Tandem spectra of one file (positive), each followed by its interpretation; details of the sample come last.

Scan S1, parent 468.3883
{80.9481(8)|85.1014(15) <C6H13+>|89.0598(100)|90.9765(5)|132.9864(4)|133.0858(52)|162.9966(4)|177.1118(7)|184.8889(21)|283.1750(17) <C12H27O7+>|343.2267(5)|379.3156(4)|451.3599(15) <C24H51O7+ loss of NH3>|452.3683(5)}
What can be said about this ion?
Likely formula C24H50O7 ([M+NH4]+, ion C24H54NO7+). Likely class: Organooxygen compounds. (p = 0.80). Retention time: 5.5 min.
Possible structures for C24H50O7 [M+NH4]+ (probability): Hexaethylene glycol monododecyl ether, CCCCCCCCCCCCOCCOCCOCCOCCOCCOCCO (0.20); CCCCCCCCCCC(C)OCCOCCOCCOCCOCCOCCO (in silico) (0.05); none of these (0.75)

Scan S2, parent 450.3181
{85.1010(4) <C6H13+>|89.0597(31)|90.9765(11)|133.0858(11)|177.1121(3)|184.8888(22)|195.1223(19) <C8H19O5+>|346.7887(10)|358.3067(5) <C22H41NNaO+ loss of C2H4O4>|360.3232(36) <C22H43NNaO+ loss of C2H2O4>|361.3259(14)|405.3572(3)|427.0523(3)|450.3189(100) <C24H45NNaO5+ (precursor)>}
What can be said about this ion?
Likely formula C24H45NO5 ([M+Na]+, ion C24H45NNaO5+). (p = 0.79). Retention time: 5.5 min.
Possible structures for C24H45NO5 [M+Na]+ (probability): 2-(icosanoylamino)butanedioic acid, CCCCCCCCCCCCCCCCCCCC(=O)NC(CC(=O)O)C(=O)O (in silico) (0.15); none of these (0.85)

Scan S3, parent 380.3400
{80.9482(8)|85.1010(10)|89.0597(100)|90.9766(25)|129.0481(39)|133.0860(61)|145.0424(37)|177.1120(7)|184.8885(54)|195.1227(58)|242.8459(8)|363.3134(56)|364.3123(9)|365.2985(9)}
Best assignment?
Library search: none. Formula: undetermined. Precursor loses NH3 to 363.3134. Retention time: 5.5 min.

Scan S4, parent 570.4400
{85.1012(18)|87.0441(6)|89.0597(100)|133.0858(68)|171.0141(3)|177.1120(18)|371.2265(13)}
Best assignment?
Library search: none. Formula: undetermined. Retention time: 5.5 min.

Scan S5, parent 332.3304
{89.0597(3)|91.0542(48) <C7H7+>|92.0577(3)|151.0963(2)|162.9069(2)|184.8886(2)|240.2684(26) <C16H34N+ loss of C7H8>|241.2726(5)|268.8467(1)|286.8580(5)|291.8652(6)|309.8763(5)|314.0834(2)|332.3307(100) <C23H42N+ (precursor)>}
Best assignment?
[M]+ of C23H42N; probably Benzyl-dimethyl-tetradecylammonium, CCCCCCCCCCCCCC[N+](C)(C)Cc1ccccc1 or a near isomer. Likely class: Benzene and substituted derivatives. A better scan would help confirm this. (p = 0.85). Retention time: 5.5 min.
Possible structures (probability): Benzyl-dimethyl-tetradecylammonium, CCCCCCCCCCCCCC[N+](C)(C)Cc1ccccc1 as [M]+ (0.35); Piptamine(antibiotic), CCCCCCCCCCCCCCCN(C)Cc1ccccc1 as [M+H]+ (0.06); N-benzylhexadecan-1-amine, CCCCCCCCCCCCCCCCNCc1ccccc1 as [M+H]+ (0.05); none of these (0.54)

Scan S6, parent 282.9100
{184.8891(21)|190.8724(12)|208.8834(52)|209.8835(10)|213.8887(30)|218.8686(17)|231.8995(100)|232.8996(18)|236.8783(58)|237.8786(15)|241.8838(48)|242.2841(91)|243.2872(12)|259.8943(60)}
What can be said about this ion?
Likely inorganic or metal-containing ion. (p = 0.80). Retention time: 5.5 min.

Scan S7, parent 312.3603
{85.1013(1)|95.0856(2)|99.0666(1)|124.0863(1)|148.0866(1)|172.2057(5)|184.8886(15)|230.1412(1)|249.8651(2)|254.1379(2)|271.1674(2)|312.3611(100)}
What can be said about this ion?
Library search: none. Formula: undetermined. Retention time: 5.5 min.

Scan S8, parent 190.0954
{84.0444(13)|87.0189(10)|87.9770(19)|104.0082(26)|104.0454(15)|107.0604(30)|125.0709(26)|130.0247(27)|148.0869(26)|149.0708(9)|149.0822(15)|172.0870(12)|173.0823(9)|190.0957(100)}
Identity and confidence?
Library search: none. Formula: undetermined. Retention time: 5.5 min.

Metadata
MS platform: Q Exactive
Run type: blank
Title: ONR MouseStudy
